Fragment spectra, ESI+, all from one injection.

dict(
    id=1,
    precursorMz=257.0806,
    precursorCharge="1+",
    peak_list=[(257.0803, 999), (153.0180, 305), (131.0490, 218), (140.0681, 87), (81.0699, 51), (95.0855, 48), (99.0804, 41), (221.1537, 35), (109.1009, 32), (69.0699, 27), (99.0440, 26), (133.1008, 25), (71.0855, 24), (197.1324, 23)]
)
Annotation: [M+H]+ of C15H12O4, probably Pinocembrin, O=C1CC(c2ccccc2)Oc2cc(O)cc(O)c21. Estimated probability 0.70. Observed at 5.2 min.
Peaks: m/z 257.0803 C15H13O4+ (precursor); m/z 153.0180 C7H5O4+ loss of C8H8; m/z 131.0490 C9H7O+ loss of C6H6O3; m/z 99.0440 C5H7O2+ loss of C10H6O2
Structure candidates for C15H12O4 [M+H]+, most likely first: 0.70 Pinocembrin, O=C1CC(c2ccccc2)Oc2cc(O)cc(O)c21; 0.15 Pinocembrin chalcone, O=C(C=Cc1ccccc1)c1c(O)cc(O)cc1O; 0.15 not listed

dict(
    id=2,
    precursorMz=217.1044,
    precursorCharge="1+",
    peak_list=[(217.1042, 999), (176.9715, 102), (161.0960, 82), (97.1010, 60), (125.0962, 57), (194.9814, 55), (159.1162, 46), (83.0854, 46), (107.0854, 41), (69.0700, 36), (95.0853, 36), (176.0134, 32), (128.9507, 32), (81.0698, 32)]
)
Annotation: Fragments with one fitting formula: 159.1162 C12H15+, 107.0854 C8H11+, 81.0698 C6H9+. No confident formula. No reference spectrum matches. Observed at 5.5 min.

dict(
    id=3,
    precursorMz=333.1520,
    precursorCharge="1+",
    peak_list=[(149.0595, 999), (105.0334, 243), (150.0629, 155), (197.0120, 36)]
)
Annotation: Ranked ion formulas (unconfirmed): C13H26NaO8+, score 0.10. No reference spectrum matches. Observed at 6.0 min.

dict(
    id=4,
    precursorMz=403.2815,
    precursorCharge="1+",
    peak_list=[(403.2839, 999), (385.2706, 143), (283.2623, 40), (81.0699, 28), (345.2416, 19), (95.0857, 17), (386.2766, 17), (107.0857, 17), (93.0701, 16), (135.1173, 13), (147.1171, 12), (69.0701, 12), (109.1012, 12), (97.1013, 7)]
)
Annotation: Neutral losses: H2O to 385.2706. Fragments with one fitting formula: 147.1171 C11H15+, 109.1012 C8H13+, 107.0857 C8H11+, 97.1013 C7H13+, 95.0857 C7H11+, 93.0701 C7H9+, 81.0699 C6H9+, 69.0701 C5H9+. Ranked ion formulas (unconfirmed): C23H40NaO4+, score 0.27. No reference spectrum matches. Observed at 6.2 min.

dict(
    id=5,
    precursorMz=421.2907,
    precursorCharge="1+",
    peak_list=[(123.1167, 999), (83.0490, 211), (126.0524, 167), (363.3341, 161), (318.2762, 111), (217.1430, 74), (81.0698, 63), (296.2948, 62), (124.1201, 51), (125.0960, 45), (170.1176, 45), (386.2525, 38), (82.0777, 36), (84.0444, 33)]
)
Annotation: Fragments with one fitting formula: 123.1167 C9H15+, 83.0490 C5H7O+, 81.0698 C6H9+. Ranked ion formulas (unconfirmed): C20H41N2O7+, score 0.28. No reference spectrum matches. Observed at 6.4 min.

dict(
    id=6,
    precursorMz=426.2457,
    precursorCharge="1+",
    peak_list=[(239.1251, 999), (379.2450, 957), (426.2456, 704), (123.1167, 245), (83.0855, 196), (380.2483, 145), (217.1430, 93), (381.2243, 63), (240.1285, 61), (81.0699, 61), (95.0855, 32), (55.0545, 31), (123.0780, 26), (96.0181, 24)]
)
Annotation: Best ion formula, uncertain: C20H37NNaO7+. This ion alone may not settle the call. Estimated probability 0.52. Observed at 6.4 min.
Peaks: m/z 426.2456 C20H37NNaO7+ (precursor); m/z 381.2243 C19H34NaO6+ loss of CH3NO; m/z 239.1251 C11H20NaO4+ loss of C9H17NO3; m/z 217.1430 C11H21O4+; m/z 123.1167 C9H15+; m/z 83.0855 C6H11+; m/z 81.0699 C6H9+

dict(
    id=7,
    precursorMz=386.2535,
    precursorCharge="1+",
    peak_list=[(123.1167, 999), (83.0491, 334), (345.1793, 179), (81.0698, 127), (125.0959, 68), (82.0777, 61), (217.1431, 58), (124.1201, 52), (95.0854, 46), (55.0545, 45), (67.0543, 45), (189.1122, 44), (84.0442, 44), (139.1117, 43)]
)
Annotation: Best ion formula, uncertain: C20H36NO6+. Estimated probability 0.80. Observed at 6.4 min.
Peaks: m/z 217.1431 C11H21O4+ loss of C9H15NO2; m/z 189.1122 C9H17O4+ loss of C11H19NO2; m/z 139.1117 C9H15O+; m/z 125.0959 C8H13O+; m/z 123.1167 C9H15+; m/z 95.0854 C7H11+; m/z 84.0442 C4H6NO+; m/z 83.0491 C5H7O+; m/z 81.0698 C6H9+; m/z 67.0543 C5H7+; m/z 55.0545 C4H7+

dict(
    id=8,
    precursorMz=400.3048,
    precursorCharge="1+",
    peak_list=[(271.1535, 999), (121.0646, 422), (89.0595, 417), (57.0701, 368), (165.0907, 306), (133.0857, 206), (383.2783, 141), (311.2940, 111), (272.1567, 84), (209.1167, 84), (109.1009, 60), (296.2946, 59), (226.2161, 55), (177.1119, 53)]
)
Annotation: [M+NH4]+ of C22H38O5, probably Triton X-45(n=4), CC(C)(C)CC(C)(C)c1ccc(OCCOCCOCCOCCO)cc1. Likely class: Benzene and substituted derivatives. Estimated probability 0.78. Observed at 6.7 min.
Peaks: m/z 383.2783 C22H39O5+ loss of NH3; m/z 311.2940 C20H39O2+ loss of C2H3NO3; m/z 296.2946 C19H38NO+ loss of C3H4O4; m/z 271.1535 C14H23O5+ loss of C8H19N; m/z 226.2161 C14H28NO+ loss of C8H14O4; m/z 209.1167 C12H17O3+ loss of C10H25NO2; m/z 165.0907 C10H13O2+; m/z 121.0646 C8H9O+; m/z 109.1009 C8H13+; m/z 57.0701 C4H9+
Structure candidates for C22H38O5 [M+NH4]+, most likely first: 0.78 Triton X-45(n=4), CC(C)(C)CC(C)(C)c1ccc(OCCOCCOCCOCCO)cc1; 0.22 not listed

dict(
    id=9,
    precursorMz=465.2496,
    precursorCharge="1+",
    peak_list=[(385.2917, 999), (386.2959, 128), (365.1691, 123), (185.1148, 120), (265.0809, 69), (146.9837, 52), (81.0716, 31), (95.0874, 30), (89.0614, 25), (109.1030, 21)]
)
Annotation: [M+Na]+ of C20H42O8S; a weak lead is CCCCCCCCCCCCOCCOCCOCCOCCOS(=O)(=O)O or something close to it. This scan alone may not settle the call. Estimated probability 0.60. Observed at 6.8 min.
Peaks: m/z 385.2917 C20H42NaO5+ loss of SO3; m/z 185.1148 C8H18NaO3+
Structure candidates for C20H42O8S [M+Na]+, most likely first: 0.60 CCCCCCCCCCCCOCCOCCOCCOCCOS(=O)(=O)O; 0.40 not listed

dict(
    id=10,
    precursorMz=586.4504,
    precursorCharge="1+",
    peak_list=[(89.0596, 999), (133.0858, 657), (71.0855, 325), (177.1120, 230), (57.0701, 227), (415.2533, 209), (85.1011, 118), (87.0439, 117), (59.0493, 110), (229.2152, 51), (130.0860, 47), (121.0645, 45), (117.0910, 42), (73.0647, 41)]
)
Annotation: [M+NH4]+ of C29H60O10; a weak lead is CCCCCCCCCCCOCCOCCOCCOCCOCCOCCOCCOCCOCCO or something close to it. Estimated probability 0.60. Observed at 6.8 min.
Peaks: m/z 415.2533 C18H39O10+ loss of C11H25N; m/z 229.2152 C14H29O2+; m/z 177.1120 C8H17O4+; m/z 133.0858 C6H13O3+; m/z 121.0645 C8H9O+; m/z 117.0910 C6H13O2+; m/z 89.0596 C4H9O2+; m/z 87.0439 C4H7O2+; m/z 85.1011 C6H13+; m/z 73.0647 C4H9O+; m/z 71.0855 C5H11+; m/z 59.0493 C3H7O+; m/z 57.0701 C4H9+
Structure candidates for C29H60O10 [M+NH4]+, most likely first: 0.60 CCCCCCCCCCCOCCOCCOCCOCCOCCOCCOCCOCCOCCO; 0.40 not listed

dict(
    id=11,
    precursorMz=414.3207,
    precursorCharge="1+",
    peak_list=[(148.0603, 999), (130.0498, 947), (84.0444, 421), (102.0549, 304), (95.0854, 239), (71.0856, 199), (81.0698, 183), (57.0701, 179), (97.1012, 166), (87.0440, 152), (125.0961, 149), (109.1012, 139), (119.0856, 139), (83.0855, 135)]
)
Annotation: [M+H]+ of C23H43NO5; a weak lead is Glu-C18:0, CCCCCCCCCCCCCCCCCC(=O)NC(CCC(=O)O)C(=O)O or something close to it. Estimated probability 0.57. Observed at 7.8 min.
Peaks: m/z 148.0603 C5H10NO4+; m/z 130.0498 C5H8NO3+; m/z 125.0961 C8H13O+; m/z 119.0856 C9H11+; m/z 109.1012 C8H13+; m/z 102.0549 C4H8NO2+; m/z 97.1012 C7H13+; m/z 95.0854 C7H11+; m/z 87.0440 C4H7O2+; m/z 84.0444 C4H6NO+; m/z 83.0855 C6H11+; m/z 81.0698 C6H9+; m/z 71.0856 C5H11+; m/z 57.0701 C4H9+
Structure candidates for C23H43NO5 [M+H]+, most likely first: 0.57 Glu-C18:0, CCCCCCCCCCCCCCCCCC(=O)NC(CCC(=O)O)C(=O)O; 0.43 not listed

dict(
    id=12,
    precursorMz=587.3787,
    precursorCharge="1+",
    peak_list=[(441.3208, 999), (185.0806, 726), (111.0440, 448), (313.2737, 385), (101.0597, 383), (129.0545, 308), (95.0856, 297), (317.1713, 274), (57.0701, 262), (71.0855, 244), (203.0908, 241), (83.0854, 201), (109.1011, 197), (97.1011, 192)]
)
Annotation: Best ion formula, uncertain: C31H55O10+. Observed at 8.3 min.
Peaks: m/z 441.3208 C25H45O6+ loss of C6H10O4; m/z 313.2737 C19H37O3+; m/z 203.0908 C9H15O5+; m/z 185.0806 C9H13O4+; m/z 129.0545 C6H9O3+; m/z 111.0440 C6H7O2+; m/z 109.1011 C8H13+; m/z 101.0597 C5H9O2+; m/z 97.1011 C7H13+; m/z 95.0856 C7H11+; m/z 83.0854 C6H11+; m/z 71.0855 C5H11+; m/z 57.0701 C4H9+

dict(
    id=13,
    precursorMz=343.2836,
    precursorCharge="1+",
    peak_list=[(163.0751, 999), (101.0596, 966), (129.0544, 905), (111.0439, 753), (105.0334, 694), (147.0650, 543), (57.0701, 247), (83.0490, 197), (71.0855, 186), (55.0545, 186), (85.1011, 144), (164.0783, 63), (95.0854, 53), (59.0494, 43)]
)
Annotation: Ion C20H39O4+, likely [M+H]+ of C20H38O4; structure open. Likely class: Fatty Acyls. Estimated probability 0.99. Observed at 8.5 min.
Peaks: m/z 147.0650 C6H11O4+ loss of C14H28; m/z 129.0544 C6H9O3+; m/z 111.0439 C6H7O2+; m/z 105.0334 C7H5O+; m/z 101.0596 C5H9O2+; m/z 95.0854 C7H11+; m/z 85.1011 C6H13+; m/z 83.0490 C5H7O+; m/z 71.0855 C5H11+; m/z 59.0494 C3H7O+; m/z 57.0701 C4H9+; m/z 55.0545 C4H7+
Structure candidates for C20H38O4 [M+H]+, most likely first: 0.45 6-oxo-6-tetradecoxyhexanoic acid, CCCCCCCCCCCCCCOC(=O)CCCCC(=O)O; 0.05 6-(12-methyltridecoxy)-6-oxohexanoic acid, CC(C)CCCCCCCCCCCOC(=O)CCCCC(=O)O; 0.50 not listed

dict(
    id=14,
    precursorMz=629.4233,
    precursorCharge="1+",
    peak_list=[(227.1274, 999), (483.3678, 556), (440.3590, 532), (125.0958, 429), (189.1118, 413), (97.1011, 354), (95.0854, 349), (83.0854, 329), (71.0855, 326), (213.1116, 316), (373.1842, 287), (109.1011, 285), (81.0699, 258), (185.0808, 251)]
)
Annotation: Best ion formula, uncertain: C34H61O10+. Observed at 8.7 min.
Peaks: m/z 483.3678 C28H51O6+ loss of C6H10O4; m/z 373.1842 C18H29O8+; m/z 227.1274 C12H19O4+; m/z 213.1116 C11H17O4+; m/z 189.1118 C9H17O4+; m/z 185.0808 C9H13O4+; m/z 125.0958 C8H13O+; m/z 109.1011 C8H13+; m/z 97.1011 C7H13+; m/z 95.0854 C7H11+; m/z 83.0854 C6H11+; m/z 81.0699 C6H9+; m/z 71.0855 C5H11+

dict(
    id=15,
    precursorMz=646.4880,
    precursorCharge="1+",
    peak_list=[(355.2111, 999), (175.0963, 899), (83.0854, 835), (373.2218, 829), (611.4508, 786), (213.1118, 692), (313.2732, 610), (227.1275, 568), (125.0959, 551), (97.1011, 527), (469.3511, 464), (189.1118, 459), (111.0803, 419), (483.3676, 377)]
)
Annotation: Best ion formula, uncertain: C35H68NO9+. Observed at 9.0 min.
Peaks: m/z 611.4508 C35H63O8+ loss of H2O + NH3; m/z 483.3676 C28H51O6+ loss of C7H17NO3; m/z 469.3511 C27H49O6+ loss of C8H19NO3; m/z 373.2218 C19H33O7+; m/z 355.2111 C19H31O6+; m/z 313.2732 C19H37O3+; m/z 227.1275 C12H19O4+; m/z 213.1118 C11H17O4+; m/z 189.1118 C9H17O4+; m/z 175.0963 C8H15O4+; m/z 125.0959 C8H13O+; m/z 111.0803 C7H11O+; m/z 97.1011 C7H13+; m/z 83.0854 C6H11+

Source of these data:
Source given for the study: built environment
Instrument: Q Exactive
Preparation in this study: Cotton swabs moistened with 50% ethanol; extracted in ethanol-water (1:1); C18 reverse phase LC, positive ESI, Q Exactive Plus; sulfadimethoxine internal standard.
Run details: material: plastic surface swab; surface location: buildingMap; method: C18 positive ESI Q Exactive Plus; extract: 50% ethanol; setting: office building
Project: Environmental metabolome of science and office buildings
